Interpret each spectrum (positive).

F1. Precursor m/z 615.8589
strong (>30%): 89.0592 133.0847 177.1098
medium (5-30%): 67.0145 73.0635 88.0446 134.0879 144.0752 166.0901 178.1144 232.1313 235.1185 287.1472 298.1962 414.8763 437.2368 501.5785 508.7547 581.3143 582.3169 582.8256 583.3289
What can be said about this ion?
By mass alone: 89.0592 C4H9O2+. Possible markers: 89.0592 (polyethylene glycol unit). Elutes at 14.6 min.

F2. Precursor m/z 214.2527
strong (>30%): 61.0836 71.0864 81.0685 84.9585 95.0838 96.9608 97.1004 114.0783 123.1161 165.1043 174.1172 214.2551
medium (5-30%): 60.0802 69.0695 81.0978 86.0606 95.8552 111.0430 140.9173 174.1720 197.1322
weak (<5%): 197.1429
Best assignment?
By mass alone: 60.0802 C3H10N+. Elutes at 14.9 min.

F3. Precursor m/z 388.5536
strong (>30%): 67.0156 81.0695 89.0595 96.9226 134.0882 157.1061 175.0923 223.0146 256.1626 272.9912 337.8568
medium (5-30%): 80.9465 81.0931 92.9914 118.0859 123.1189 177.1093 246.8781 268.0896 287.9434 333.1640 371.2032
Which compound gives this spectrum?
By mass alone: 118.0859 C5H12NO2+, 89.0595 C4H9O2+, 81.0695 C6H9+. Possible markers: 89.0595 (polyethylene glycol unit). Elutes at 14.5 min.

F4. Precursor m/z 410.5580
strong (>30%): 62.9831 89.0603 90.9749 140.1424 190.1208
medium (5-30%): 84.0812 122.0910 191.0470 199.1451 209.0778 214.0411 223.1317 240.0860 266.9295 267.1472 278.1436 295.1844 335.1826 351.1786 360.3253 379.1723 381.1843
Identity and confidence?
By mass alone: 140.1424 C9H18N+, 89.0603 C4H9O2+, 84.0812 C5H10N+. Possible markers: 89.0603 (polyethylene glycol unit), 84.0812 (lysine or pipecolate immonium). Elutes at 14.7 min.

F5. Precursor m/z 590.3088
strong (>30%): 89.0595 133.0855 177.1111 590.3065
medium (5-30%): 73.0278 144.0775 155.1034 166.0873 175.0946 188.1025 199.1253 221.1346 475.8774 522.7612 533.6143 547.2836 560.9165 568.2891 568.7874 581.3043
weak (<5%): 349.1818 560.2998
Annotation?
By mass alone: 89.0595 C4H9O2+, 73.0278 C3H5O2+. Possible markers: 89.0595 (polyethylene glycol unit). Elutes at 14.4 min.

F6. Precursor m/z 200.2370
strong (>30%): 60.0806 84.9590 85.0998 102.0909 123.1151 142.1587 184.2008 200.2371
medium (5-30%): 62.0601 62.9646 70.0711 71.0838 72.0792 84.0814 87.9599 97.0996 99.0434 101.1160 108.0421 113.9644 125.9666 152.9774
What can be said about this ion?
Composition C13H30N+; not identified further. Much of the strong signal is not assigned to this ion. Elutes at 14.8 min.

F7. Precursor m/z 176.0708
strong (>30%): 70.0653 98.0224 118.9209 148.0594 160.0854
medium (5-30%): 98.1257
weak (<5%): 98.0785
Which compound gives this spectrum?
Composition C10H10NO2+; not identified further. A better scan would help confirm this. Much of the strong signal is not assigned to this ion. Elutes at 14.3 min.

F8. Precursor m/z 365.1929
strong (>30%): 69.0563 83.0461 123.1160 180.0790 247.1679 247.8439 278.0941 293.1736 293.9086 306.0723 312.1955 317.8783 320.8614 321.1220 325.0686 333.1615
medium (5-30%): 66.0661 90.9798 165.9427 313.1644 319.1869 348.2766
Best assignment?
Tentative composition C18H30NaO6+. Much of the strong signal is not assigned to this ion. Elutes at 14.5 min.

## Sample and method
Organism: Homo sapiens
Mass spectrometer: 6540 Q-TOF LC/MS
Sample: material: MAIT cells (CD161+ TCR Va7.2+), intracellular extract; time: 16 h; treatment: unstimulated control
Data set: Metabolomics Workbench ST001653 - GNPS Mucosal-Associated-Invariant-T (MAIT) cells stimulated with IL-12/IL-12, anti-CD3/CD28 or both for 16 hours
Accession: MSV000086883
